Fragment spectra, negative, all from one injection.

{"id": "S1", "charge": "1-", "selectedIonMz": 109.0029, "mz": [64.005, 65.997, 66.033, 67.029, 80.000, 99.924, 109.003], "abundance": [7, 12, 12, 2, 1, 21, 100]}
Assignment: Precursor loses HNCO to 65.997. RT 819 s. Collision energy 30.

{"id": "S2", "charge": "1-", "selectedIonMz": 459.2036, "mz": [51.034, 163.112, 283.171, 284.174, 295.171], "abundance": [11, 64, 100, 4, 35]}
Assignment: Precursor loses C6H8O6 to 283.171. Tentative formulas, best first: C25H31O8- (score 0.27, explains 84%); C22H35O8S- (score 0.15, explains 84%). RT 819 s. Collision energy 30.

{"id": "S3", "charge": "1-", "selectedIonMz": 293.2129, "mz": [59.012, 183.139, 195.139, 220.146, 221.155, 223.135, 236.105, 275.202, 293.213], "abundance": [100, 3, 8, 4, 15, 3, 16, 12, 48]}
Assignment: Tentatively the lipid FA 18:3;O (C18H30O3, [M-H]-). (p = 0.57). RT 819 s. Collision energy 30.
Peaks:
293.213: precursor
221.155: C14H21O2- loss of C4H8O
195.139: C12H19O2- loss of C6H10O
59.012: C2H3O2-

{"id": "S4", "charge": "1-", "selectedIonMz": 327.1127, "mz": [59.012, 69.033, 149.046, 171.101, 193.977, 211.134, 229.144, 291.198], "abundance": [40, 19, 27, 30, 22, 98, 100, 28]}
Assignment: Low-mass fragments fit 59.012 C2H3O2-. Tentative formulas, best first: C13H19N4O4S- (score 0.25, explains 90%). RT 819 s. Collision energy 30.

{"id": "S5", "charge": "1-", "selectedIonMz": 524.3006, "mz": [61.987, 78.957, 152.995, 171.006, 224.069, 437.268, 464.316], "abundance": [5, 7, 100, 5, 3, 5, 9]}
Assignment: Probably LPS 18:0, C24H48NO9P, as [M-H]-. (p = 0.84). RT 820 s. Collision energy 30.
Peaks:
152.995: C3H6O5P-
78.957: O3P-

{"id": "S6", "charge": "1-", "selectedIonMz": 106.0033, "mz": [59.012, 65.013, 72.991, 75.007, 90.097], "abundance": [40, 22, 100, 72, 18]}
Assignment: Unknown. RT 821 s. Collision energy 30.

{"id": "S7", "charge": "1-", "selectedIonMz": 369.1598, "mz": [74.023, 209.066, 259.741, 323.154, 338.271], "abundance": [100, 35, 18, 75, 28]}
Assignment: Precursor loses CH2O2 to 323.154. Low-mass fragments fit 74.023 C2H4NO2-. Tentative formulas, best first: C16H25N4O4S- (score 0.08, explains 72%). RT 822 s. Collision energy 30.

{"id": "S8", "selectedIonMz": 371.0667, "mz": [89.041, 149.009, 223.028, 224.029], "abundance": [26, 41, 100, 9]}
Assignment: Tentative formulas, best first: C13H15N4O7S- (score 0.19, explains 87%). RT 823 s. Collision energy 30.

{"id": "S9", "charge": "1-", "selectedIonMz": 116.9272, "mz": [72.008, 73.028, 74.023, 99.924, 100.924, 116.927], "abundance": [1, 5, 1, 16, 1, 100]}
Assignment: No confident match or formula. RT 823 s. Collision energy 30.

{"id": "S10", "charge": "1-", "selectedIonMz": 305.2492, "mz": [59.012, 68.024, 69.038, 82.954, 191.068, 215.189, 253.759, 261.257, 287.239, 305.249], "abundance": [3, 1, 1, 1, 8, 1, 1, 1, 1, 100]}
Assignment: Precursor loses H2O to 287.239, CO2 to 261.257. Low-mass fragments fit 59.012 C2H3O2-. RT 824 s. Collision energy 30.

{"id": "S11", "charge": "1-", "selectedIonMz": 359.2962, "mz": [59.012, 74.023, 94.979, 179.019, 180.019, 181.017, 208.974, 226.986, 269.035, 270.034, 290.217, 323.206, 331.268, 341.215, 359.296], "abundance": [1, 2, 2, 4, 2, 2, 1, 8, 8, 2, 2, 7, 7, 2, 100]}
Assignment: Low-mass fragments fit 74.023 C2H4NO2-, 59.012 C2H3O2-. RT 824 s. Collision energy 30.

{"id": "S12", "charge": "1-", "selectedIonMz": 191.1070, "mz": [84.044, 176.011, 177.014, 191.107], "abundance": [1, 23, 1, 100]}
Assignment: Best ion formula, uncertain: C12H15O2-. RT 825 s. Collision energy 30.

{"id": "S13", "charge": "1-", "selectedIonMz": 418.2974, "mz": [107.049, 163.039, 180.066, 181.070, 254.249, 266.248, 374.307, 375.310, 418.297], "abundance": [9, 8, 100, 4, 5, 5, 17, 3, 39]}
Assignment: Likely Tyr-C16:0, CCCCCCCCCCCCCCCC(=O)NC(Cc1ccc(O)cc1)C(=O)O or a close isomer (C25H41NO4, [M-H]-). Class: Carboxylic acids and derivatives. (p = 0.83). RT 825 s. Collision energy 30.
Peaks:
266.248: C17H32NO- loss of C8H8O3
254.249: C16H32NO- loss of C9H8O3
180.066: C9H10NO3-
163.039: C9H7O3-
107.049: C7H7O-
Chance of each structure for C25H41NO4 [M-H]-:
Tyr-C16:0, CCCCCCCCCCCCCCCC(=O)NC(Cc1ccc(O)cc1)C(=O)O: 0.83
other: 0.17

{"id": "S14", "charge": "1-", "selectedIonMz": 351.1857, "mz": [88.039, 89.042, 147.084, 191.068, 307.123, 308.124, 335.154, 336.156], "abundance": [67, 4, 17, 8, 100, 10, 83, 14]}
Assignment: Low-mass fragments fit 88.039 C3H6NO2-. Tentative formulas, best first: C17H27N4O2S- (score 0.14, explains 72%). RT 825 s. Collision energy 30.

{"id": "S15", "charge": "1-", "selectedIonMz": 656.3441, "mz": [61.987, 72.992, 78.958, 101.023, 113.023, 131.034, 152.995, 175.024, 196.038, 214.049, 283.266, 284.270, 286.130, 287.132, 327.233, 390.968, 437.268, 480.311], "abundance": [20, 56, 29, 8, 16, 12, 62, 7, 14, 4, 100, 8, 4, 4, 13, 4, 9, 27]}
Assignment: Precursor loses C6H8O6 to 480.311. Low-mass fragments fit 72.992 C2HO3-. RT 825 s. Collision energy 30.

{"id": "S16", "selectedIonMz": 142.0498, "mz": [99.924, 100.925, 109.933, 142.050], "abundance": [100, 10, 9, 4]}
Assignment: Reads as inorganic or metal-containing ion. (p = 0.80) The spectrum may be mixed. RT 826 s. Collision energy 30.

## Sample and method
Organism: Mus musculus
Mass spectrometer: Thermo Q Exactive Orbitrap
This injection: material: kidney; treatment: sham surgery; time: day 21 after surgery; method: negative mode; strain: C57BL/6; chromatography: Reversed phase; ACQUITY UPLC® HSS T3 column
Dataset: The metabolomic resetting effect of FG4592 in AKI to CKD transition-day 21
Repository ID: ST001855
